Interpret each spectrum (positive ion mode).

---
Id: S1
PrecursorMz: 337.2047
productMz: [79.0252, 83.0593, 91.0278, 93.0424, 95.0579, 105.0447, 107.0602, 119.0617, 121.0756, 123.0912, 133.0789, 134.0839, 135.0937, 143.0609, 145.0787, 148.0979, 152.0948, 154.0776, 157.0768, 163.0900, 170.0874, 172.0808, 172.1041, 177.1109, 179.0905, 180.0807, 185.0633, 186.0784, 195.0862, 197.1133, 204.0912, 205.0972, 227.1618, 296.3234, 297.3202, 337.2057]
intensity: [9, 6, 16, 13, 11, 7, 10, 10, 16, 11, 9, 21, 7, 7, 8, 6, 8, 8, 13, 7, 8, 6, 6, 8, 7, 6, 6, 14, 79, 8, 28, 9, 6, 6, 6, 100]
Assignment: By mass alone: 143.0609 C9H7N2+, 123.0912 C7H11N2+, 121.0756 C7H9N2+, 107.0602 C6H7N2+, 105.0447 C6H5N2+. RT = 376 s

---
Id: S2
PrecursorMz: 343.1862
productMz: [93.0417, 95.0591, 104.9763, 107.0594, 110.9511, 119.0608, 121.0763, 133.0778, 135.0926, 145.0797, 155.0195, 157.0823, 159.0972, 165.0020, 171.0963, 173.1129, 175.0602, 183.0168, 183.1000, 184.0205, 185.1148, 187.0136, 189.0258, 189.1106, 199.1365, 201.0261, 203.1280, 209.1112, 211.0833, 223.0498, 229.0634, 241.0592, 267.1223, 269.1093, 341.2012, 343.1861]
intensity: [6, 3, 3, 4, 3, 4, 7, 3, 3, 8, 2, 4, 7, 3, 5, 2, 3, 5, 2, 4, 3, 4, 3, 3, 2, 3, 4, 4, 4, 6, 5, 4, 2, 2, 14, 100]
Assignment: By mass alone: 121.0763 C7H9N2+, 119.0608 C7H7N2+. RT = 434 s

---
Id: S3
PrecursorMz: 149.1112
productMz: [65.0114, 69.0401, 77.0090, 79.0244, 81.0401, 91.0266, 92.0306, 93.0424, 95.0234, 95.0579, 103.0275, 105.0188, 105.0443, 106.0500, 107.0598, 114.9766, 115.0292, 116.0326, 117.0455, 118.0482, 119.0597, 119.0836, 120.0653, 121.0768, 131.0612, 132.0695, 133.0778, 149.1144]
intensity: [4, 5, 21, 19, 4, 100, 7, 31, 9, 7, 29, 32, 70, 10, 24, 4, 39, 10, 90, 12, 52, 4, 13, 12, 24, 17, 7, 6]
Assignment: Unknown. RT = 415 s

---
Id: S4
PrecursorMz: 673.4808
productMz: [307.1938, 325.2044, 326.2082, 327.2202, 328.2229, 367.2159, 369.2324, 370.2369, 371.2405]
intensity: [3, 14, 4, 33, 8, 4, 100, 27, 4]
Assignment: Formula candidates: C34H70N2NaO7S+ 0.31. RT = 395 s

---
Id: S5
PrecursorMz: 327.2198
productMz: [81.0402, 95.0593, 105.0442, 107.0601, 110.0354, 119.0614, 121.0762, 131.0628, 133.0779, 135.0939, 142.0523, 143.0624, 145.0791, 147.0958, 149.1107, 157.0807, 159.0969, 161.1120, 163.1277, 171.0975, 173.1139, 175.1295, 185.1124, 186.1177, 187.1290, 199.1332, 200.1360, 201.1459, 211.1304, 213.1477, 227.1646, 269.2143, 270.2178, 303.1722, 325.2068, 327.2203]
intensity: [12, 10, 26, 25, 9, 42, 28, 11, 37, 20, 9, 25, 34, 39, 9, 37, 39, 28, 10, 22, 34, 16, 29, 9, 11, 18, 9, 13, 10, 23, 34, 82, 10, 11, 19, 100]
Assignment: By mass alone: 121.0762 C7H9N2+, 107.0601 C6H7N2+, 105.0442 C6H5N2+. RT = 409 s

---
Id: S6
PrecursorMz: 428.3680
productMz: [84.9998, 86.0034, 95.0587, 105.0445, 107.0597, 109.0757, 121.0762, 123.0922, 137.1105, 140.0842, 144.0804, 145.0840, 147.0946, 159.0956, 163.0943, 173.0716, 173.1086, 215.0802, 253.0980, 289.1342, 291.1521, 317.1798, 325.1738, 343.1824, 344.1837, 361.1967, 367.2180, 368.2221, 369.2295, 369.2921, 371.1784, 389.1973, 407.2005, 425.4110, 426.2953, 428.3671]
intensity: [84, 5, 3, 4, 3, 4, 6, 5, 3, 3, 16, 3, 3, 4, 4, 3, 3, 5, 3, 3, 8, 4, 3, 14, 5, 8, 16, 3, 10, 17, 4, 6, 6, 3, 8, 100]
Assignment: By mass alone: 144.0804 C10H10N+, 123.0922 C7H11N2+, 121.0762 C7H9N2+. RT = 406 s

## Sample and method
Species: Sarcophyton glaucum
Mass spectrometer: maXis
Preparation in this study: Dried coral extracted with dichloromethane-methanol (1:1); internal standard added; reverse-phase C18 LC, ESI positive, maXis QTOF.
Material: soft coral tissue, dried
Genotype: clade D
Latitude and longitude as deposited: 7.18 N, 134.36 E
Method: C18 reverse phase, ESI positive, maXis
Extract: dichloromethane-methanol (1:1)
Title: Sarcophyton coral samples from Palau
